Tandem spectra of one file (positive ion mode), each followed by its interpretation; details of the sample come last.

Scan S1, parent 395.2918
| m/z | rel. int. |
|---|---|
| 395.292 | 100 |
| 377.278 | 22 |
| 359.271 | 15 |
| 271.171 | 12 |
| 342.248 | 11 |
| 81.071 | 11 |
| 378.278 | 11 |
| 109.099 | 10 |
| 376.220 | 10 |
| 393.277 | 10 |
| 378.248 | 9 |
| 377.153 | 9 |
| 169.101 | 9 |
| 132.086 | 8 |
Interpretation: Ion formula probably C22H39N2O4+. This scan alone may not settle the call. Retention time: 3.5 min.

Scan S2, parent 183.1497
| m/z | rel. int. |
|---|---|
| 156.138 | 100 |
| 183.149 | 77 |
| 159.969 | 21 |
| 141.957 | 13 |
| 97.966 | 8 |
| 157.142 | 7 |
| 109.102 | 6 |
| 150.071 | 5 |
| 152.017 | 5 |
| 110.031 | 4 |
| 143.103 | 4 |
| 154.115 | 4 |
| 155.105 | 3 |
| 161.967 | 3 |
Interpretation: Likely formula C10H18N2O ([M+H]+, ion C10H19N2O+). This scan alone may not settle the call. Retention time: 3.5 min.
Assigned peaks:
183.149 = C10H19N2O+ precursor
156.138 = C9H18NO+ loss of HCN

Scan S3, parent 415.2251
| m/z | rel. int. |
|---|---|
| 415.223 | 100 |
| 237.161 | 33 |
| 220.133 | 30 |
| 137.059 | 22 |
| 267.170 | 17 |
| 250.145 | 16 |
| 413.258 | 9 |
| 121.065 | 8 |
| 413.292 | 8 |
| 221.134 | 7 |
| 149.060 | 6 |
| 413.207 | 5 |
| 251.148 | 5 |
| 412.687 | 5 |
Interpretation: Small ions: 121.065 C8H9O+. Retention time: 3.5 min.

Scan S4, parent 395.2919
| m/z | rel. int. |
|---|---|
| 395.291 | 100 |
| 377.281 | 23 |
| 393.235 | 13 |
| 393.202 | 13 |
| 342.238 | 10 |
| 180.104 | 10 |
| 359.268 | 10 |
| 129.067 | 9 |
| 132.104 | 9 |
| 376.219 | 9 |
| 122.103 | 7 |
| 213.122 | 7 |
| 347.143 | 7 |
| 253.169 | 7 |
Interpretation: Ion formula probably C22H39N2O4+. This scan alone may not settle the call. Retention time: 3.5 min.

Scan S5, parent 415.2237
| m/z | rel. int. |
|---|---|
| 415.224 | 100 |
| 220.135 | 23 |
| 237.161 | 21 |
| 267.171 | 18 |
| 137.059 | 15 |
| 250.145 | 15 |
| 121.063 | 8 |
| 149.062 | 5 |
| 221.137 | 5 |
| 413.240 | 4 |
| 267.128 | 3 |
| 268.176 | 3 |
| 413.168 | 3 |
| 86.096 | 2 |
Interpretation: Ion formula probably C23H31N2O5+. This scan alone may not settle the call. Retention time: 3.5 min.

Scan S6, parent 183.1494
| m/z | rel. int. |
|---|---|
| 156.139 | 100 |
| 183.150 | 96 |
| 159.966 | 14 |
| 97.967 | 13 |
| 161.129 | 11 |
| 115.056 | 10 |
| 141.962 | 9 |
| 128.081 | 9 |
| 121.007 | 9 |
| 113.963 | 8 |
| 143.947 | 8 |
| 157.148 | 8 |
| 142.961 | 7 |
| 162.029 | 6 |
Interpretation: Likely formula C10H18N2O ([M+H]+, ion C10H19N2O+). This scan alone may not settle the call. Retention time: 3.5 min.
Assigned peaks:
183.150 = C10H19N2O+ precursor
156.139 = C9H18NO+ loss of HCN

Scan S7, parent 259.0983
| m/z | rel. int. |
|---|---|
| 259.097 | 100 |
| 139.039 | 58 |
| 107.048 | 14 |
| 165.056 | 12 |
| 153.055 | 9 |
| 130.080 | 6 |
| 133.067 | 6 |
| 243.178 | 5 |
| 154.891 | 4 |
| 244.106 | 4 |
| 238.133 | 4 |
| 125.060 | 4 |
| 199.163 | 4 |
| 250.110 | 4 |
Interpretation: Likely formula C15H14O4 ([M+H]+, ion C15H15O4+). This scan alone may not settle the call. Retention time: 3.5 min.
Structure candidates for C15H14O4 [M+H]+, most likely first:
0.10 O=C1CCC2=C(C1)OCC(c1ccc(O)cc1)C2=O
0.04 Epidistenin, Oc1cc(O)c2c(c1)OC(c1ccccc1)C(O)C2
0.86 something else
Assigned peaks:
259.097 = C15H15O4+ precursor
153.055 = C8H9O3+
139.039 = C7H7O3+
125.060 = C7H9O2+

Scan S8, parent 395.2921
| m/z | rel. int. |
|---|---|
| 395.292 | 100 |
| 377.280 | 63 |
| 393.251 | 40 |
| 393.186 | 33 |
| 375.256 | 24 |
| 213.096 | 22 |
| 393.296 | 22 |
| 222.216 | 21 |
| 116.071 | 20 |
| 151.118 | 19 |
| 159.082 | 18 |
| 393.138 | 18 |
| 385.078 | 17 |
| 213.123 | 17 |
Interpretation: Losses from the precursor: H2O to 377.280. Small ions: 116.071 C5H10NO2+. Retention time: 3.5 min.

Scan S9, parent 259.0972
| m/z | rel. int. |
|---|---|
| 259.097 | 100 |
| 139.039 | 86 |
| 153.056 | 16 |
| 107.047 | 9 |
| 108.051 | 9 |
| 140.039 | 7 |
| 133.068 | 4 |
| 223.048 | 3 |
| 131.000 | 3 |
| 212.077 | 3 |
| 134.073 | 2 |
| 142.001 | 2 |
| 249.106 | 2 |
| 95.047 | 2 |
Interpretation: Likely formula C15H14O4 ([M+H]+, ion C15H15O4+). This scan alone may not settle the call. Retention time: 3.5 min.
Structure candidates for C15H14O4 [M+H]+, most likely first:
0.11 O=C1CCC2=C(C1)OCC(c1ccc(O)cc1)C2=O
0.04 Epidistenin, Oc1cc(O)c2c(c1)OC(c1ccccc1)C(O)C2
0.85 something else
Assigned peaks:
259.097 = C15H15O4+ precursor
139.039 = C7H7O3+

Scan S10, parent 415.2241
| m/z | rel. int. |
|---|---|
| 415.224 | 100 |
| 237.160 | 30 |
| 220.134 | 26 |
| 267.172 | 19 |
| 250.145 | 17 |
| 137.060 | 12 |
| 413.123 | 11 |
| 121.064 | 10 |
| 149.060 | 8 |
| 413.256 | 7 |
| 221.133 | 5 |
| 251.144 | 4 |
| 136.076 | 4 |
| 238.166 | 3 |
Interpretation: Ion formula probably C23H31N2O5+. Retention time: 3.6 min.
Assigned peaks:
415.224 = C23H31N2O5+ precursor
267.172 = C19H23O+
250.145 = C17H18N2+•
237.160 = C13H21N2O2+
221.133 = C17H17+
149.060 = C9H9O2+
137.060 = C8H9O2+
136.076 = C8H10NO+
121.064 = C8H9O+

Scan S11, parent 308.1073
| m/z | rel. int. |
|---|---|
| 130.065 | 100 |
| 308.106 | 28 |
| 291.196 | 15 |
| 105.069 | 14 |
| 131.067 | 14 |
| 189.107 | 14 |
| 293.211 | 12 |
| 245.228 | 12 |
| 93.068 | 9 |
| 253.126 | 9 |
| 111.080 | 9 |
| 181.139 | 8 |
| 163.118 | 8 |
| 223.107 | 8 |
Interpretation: Tentative formulas, best first: C14H18N3O3S+ (40% of fragment height). Small ions: 130.065 C9H8N+, 105.069 C8H9+. Possible markers: 130.065 (indole methylene). Retention time: 3.6 min.

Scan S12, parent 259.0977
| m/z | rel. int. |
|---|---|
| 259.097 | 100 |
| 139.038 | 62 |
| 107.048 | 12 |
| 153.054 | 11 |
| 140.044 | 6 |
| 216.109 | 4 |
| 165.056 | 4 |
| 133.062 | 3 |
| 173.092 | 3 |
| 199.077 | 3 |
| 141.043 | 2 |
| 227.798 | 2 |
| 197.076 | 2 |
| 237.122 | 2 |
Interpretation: Likely formula C15H14O4 ([M+H]+, ion C15H15O4+). This scan alone may not settle the call. Retention time: 3.6 min.
Structure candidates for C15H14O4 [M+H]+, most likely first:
0.11 O=C1CCC2=C(C1)OCC(c1ccc(O)cc1)C2=O
0.04 Epidistenin, Oc1cc(O)c2c(c1)OC(c1ccccc1)C(O)C2
0.85 something else
Assigned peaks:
259.097 = C15H15O4+ precursor
153.054 = C8H9O3+
139.038 = C7H7O3+
107.048 = C7H7O+

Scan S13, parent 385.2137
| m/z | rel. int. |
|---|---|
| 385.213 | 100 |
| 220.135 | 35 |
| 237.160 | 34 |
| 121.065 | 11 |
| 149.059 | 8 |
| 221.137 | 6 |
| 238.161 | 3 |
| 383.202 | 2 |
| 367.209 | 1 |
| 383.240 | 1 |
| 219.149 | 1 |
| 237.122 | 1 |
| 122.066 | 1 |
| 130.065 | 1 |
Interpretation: Composition C22H29N2O4+; not identified further. This scan alone may not settle the call. Retention time: 3.6 min.
Assigned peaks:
385.213 = C22H29N2O4+ precursor
237.160 = C13H21N2O2+
149.059 = C9H9O2+
121.065 = C8H9O+

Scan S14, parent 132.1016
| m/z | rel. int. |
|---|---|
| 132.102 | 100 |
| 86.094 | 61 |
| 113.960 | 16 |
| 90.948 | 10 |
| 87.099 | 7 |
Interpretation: Composition C6H14NO2+; not identified further. This scan alone may not settle the call. Retention time: 3.6 min.

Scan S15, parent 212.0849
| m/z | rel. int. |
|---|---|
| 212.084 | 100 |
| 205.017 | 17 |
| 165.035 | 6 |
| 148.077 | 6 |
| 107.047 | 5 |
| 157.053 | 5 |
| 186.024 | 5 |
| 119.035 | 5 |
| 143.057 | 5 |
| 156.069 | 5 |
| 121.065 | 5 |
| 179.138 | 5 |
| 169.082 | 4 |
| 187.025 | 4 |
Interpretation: Small ions: 121.065 C8H9O+. Retention time: 3.6 min.

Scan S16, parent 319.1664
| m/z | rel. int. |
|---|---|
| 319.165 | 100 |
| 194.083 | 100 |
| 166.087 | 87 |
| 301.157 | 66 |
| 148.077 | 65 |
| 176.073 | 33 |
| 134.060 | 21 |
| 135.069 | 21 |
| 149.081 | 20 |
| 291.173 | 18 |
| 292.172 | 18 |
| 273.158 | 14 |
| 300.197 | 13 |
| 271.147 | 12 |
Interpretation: Composition C17H23N2O4+; not identified further. This scan alone may not settle the call. Retention time: 3.6 min.

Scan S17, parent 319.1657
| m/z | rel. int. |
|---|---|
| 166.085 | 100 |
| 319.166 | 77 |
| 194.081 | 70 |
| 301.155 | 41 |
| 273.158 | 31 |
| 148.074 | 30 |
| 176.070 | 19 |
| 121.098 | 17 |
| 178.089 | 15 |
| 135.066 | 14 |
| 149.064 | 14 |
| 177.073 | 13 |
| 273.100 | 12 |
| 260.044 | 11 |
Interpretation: Likely formula C17H22N2O4 ([M+H]+, ion C17H23N2O4+). Retention time: 3.7 min.
Structure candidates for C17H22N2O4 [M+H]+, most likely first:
0.14 CCc1c(Cc2[nH]c(C(=O)O)c(C)c2CC)[nH]c(C(=O)O)c1C
0.86 something else
Assigned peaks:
319.166 = C17H23N2O4+ precursor
301.155 = C17H21N2O3+ loss of H2O
273.158 = C16H21N2O2+ loss of CH2O2
273.100 = C15H15NO4+•
194.081 = C10H12NO3+
176.070 = C10H10NO2+
166.085 = C9H12NO2+
148.074 = C9H10NO+

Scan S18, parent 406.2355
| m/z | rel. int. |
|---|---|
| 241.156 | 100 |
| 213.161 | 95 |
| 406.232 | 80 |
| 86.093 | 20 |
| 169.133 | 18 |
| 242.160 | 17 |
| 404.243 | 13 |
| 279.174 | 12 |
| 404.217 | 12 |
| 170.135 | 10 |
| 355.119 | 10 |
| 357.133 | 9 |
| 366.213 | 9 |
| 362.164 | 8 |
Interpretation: Ion formula probably C21H32N3O5+. This scan alone may not settle the call. Retention time: 3.7 min.

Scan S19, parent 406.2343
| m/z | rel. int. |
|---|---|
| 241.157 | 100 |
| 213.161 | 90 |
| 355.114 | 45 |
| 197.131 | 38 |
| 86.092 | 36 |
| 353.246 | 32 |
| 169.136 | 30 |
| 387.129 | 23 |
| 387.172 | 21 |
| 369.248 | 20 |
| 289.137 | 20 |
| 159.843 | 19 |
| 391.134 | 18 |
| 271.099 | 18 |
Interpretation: Ion formula probably C21H32N3O5+. Retention time: 3.7 min.

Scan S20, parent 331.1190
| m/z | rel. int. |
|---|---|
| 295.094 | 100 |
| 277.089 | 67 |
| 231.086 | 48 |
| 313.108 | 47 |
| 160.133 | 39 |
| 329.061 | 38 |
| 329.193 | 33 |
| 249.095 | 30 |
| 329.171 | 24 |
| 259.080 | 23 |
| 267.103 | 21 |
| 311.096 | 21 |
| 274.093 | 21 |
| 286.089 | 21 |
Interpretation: Ion formula probably C18H19O6+. Much of the strong signal is not assigned to this ion. Retention time: 3.7 min.

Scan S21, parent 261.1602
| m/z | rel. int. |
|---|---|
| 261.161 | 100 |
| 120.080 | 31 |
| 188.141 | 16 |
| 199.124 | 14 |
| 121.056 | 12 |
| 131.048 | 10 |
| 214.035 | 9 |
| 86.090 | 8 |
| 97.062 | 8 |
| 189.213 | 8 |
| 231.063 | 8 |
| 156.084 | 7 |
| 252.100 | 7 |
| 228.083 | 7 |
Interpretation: Small ions: 120.080 C8H10N+. Possible markers: 120.080 (phenylalanine immonium). Retention time: 3.7 min.

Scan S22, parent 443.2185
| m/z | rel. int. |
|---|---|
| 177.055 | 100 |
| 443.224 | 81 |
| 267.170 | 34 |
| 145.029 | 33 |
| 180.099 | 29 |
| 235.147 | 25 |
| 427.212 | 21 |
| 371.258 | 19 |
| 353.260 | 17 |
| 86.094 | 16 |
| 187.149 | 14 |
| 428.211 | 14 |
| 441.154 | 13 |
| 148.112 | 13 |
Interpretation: Small ions: 148.112 C10H14N+. Retention time: 3.8 min.

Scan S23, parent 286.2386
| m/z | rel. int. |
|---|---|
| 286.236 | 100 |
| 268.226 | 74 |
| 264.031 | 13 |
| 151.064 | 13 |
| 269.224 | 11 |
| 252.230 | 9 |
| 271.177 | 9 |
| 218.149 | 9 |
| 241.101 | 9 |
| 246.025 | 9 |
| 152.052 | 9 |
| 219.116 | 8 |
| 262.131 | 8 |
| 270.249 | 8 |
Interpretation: Composition C16H32NO3+; not identified further. Retention time: 3.8 min.

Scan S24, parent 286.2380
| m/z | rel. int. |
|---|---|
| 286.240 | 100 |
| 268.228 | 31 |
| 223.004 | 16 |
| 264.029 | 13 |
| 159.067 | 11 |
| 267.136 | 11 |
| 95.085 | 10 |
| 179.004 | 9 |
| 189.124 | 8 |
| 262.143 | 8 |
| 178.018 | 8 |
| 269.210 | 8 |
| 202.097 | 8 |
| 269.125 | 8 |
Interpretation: Losses from the precursor: NH3 to 269.210. Small ions: 95.085 C7H11+. Retention time: 3.8 min.

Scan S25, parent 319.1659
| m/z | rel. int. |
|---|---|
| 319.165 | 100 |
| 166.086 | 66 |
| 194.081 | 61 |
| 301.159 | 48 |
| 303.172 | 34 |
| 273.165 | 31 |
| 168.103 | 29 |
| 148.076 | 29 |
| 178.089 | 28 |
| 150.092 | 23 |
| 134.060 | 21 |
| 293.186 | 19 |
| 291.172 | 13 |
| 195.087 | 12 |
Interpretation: Likely formula C17H22N2O4 ([M+H]+, ion C17H23N2O4+). Retention time: 3.8 min.

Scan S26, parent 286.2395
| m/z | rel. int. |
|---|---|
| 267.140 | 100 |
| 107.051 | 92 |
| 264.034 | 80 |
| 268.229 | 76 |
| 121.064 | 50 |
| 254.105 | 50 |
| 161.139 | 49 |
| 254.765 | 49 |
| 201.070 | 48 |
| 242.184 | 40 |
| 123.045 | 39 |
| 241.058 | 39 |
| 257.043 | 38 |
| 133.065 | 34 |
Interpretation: Unassigned. Retention time: 3.8 min.

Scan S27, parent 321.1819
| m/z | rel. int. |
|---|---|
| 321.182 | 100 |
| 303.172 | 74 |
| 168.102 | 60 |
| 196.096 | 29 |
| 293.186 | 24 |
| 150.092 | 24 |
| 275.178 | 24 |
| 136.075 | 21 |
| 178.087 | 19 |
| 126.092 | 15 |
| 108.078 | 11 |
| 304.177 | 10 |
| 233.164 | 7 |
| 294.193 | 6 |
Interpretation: Likely formula C17H24N2O4 ([M+H]+, ion C17H25N2O4+). Retention time: 3.8 min.
Assigned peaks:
321.182 = C17H25N2O4+ precursor
293.186 = C16H25N2O3+ loss of CO
233.164 = C14H21N2O+ loss of C3H4O3
196.096 = C10H14NO3+
168.102 = C9H14NO2+
150.092 = C9H12NO+
136.075 = C8H10NO+

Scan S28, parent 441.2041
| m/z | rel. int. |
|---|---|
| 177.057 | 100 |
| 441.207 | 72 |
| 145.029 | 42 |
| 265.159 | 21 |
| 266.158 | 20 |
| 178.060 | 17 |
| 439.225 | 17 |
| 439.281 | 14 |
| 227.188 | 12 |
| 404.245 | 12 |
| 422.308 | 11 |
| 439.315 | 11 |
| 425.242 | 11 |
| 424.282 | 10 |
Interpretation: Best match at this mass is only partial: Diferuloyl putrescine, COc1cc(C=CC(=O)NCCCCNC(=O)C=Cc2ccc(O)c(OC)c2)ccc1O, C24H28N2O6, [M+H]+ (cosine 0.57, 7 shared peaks). Retention time: 3.8 min.

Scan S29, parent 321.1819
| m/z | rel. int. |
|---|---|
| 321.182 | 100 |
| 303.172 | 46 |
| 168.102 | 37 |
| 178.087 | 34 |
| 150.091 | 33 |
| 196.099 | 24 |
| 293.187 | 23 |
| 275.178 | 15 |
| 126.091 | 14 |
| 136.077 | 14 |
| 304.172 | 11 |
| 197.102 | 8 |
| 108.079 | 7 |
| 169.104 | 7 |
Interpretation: Composition C17H25N2O4+; not identified further. This scan alone may not settle the call. Retention time: 3.9 min.

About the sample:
Organism: Mus musculus
Mass spectrometer: maXis
Run details: time: 11 months; antibiotics: none; health: NASH, adenomas, no IgA; method: reverse phase C18, ESI positive, maXis Impact HD; material: feces; treatment: normal chow diet; extract: ethanol-water (9:1); strain: C57Bl/6; genotype: Iga knockout
Dataset: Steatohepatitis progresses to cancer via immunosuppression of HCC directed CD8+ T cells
